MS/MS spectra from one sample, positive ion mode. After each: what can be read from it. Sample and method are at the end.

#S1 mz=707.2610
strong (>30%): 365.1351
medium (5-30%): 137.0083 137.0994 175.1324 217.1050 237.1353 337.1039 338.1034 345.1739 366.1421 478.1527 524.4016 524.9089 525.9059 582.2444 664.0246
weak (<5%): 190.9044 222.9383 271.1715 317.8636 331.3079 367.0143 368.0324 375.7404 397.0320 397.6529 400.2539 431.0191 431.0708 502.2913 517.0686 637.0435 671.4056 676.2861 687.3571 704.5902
Tentative formulas, best first: C28H43N4O17+ (score 0.08, explains 68%). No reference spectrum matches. Eluted at 5.7 min.

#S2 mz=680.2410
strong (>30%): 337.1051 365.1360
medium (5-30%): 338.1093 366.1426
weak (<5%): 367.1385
Tentative formulas, best first: C28H42NO18+ (score 0.29, explains 89%). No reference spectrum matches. Eluted at 6.6 min.

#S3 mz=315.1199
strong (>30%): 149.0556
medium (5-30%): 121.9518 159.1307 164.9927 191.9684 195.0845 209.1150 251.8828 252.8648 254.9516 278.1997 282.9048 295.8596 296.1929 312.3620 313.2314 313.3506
Best ion formula, uncertain: C18H19O5+. This scan alone may not settle the call. Some main peaks are unassigned, so the spectrum may be mixed. Eluted at 6.8 min.

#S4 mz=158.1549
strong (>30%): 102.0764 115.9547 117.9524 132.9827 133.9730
Reads as inorganic or metal-containing ion. This scan alone may not settle the call. Estimated probability 0.76. Eluted at 6.9 min.

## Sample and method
Acquired on: maXis
Run type: blank
Data set: DrugMetabolism
MassIVE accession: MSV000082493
